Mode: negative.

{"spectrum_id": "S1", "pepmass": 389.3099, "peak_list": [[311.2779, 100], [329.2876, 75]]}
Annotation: Tentative composition C22H45O3S-. Another ion of the same compound would help confirm this. It comes off at 9.2 min.
Assigned peaks: 311.2779 C20H39S-; 329.2876 C20H41OS-

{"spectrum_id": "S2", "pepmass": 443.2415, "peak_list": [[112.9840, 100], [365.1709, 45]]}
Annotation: Tentative composition C20H40ClO8-. Another ion of the same compound would help confirm this. Much of the strong signal is not assigned to this ion. It comes off at 9.1 min.

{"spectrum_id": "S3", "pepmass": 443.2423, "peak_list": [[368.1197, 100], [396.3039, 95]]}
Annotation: Ion formula C26H35O6-; adduct and structure open. A better scan would help confirm this. Much of the strong signal is not assigned to this ion. It comes off at 9.1 min.

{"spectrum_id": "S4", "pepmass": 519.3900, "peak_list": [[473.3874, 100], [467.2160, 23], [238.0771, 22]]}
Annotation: Ion formula C28H55O8-; adduct and structure open. A better scan would help confirm this. It comes off at 9.1 min.

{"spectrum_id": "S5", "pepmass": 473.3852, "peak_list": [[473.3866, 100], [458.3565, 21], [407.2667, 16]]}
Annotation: Tentative composition C27H53O6-. Another ion of the same compound would help confirm this. It comes off at 9.2 min.

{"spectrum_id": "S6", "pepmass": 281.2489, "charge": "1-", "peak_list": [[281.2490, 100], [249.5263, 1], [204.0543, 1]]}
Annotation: Ion formula C18H33O2-; adduct and structure open. A better scan would help confirm this. It comes off at 9.1 min.

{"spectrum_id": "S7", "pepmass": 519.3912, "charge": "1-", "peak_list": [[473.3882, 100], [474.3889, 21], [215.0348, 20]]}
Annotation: Ion formula C28H55O8-; adduct and structure open. A better scan would help confirm this. It comes off at 9.2 min.

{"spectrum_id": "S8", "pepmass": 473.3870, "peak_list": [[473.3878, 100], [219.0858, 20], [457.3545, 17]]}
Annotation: Tentative composition C27H53O6-. Another ion of the same compound would help confirm this. It comes off at 9.2 min.

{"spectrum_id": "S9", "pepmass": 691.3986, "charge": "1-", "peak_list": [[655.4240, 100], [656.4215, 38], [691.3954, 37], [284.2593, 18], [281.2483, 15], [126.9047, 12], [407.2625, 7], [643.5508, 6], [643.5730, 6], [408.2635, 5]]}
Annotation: Tentatively CC(C)(C)c1cc(CCC(=O)OCC(CO)(CO)COC(=O)CCc2cc(C(C)(C)C)c(O)c(C(C)(C)C)c2)cc(C(C)(C)C)c1O (C39H60O8, [M+Cl]-). Another ion of the same compound would help confirm this. It comes off at 9.2 min.
Assigned peaks: 281.2483 C18H33O2-; 655.4240 C39H59O8-; 691.3954 precursor

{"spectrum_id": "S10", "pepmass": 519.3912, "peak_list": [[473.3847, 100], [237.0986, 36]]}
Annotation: Ion formula C28H55O8-; adduct and structure open. A better scan would help confirm this. It comes off at 9.2 min.
Assigned peaks: 237.0986 C9H17O7-; 473.3847 C27H53O6-

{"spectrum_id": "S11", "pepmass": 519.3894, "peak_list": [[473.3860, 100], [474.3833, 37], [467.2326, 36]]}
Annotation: Tentative composition C28H55O8-. It comes off at 9.1 min.
Assigned peaks: 473.3860 C27H53O6-

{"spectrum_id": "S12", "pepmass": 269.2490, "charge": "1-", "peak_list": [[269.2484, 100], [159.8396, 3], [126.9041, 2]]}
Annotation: Ion formula C17H33O2-; adduct and structure open. A better scan would help confirm this. It comes off at 9.3 min.

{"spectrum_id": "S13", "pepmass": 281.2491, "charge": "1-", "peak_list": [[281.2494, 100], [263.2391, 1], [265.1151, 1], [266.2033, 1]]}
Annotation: Tentatively the lipid FA 18:1 (C18H34O2, [M-H]-). It comes off at 9.1 min.

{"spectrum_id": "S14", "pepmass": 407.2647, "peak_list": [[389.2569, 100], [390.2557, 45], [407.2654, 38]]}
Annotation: Ion formula C20H39O8-; adduct and structure open. A better scan would help confirm this. It comes off at 9.1 min.

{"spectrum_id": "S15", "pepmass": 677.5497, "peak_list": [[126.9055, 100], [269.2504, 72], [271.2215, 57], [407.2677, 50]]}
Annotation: Reads as inorganic or metal-containing ion. A better scan would help confirm this. It comes off at 9.3 min.

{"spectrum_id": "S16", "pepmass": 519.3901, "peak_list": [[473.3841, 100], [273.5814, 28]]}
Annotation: Ion formula C28H55O8-; adduct and structure open. A better scan would help confirm this. It comes off at 9.1 min.
Assigned peaks: 473.3841 C27H53O6-

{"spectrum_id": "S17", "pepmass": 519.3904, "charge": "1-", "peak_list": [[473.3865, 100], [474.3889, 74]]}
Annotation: Tentative composition C28H55O8-. It comes off at 9.3 min.
Assigned peaks: 473.3865 C27H53O6-

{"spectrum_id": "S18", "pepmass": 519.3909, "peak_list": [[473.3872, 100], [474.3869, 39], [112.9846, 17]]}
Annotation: Ion formula C28H55O8-; adduct and structure open. A better scan would help confirm this. It comes off at 9.2 min.

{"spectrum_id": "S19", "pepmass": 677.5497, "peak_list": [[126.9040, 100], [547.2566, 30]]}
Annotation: Reads as inorganic or metal-containing ion. A better scan would help confirm this. It comes off at 9.1 min.

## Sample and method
Sample origin: Asparagopsis taxiformis
Mass spectrometer: Bruker timsTOF
Sampling year: 2022
Material: gametophyte thalli
Time: Spring
Sample: fractiontype: B'; site: Shikmona
Project: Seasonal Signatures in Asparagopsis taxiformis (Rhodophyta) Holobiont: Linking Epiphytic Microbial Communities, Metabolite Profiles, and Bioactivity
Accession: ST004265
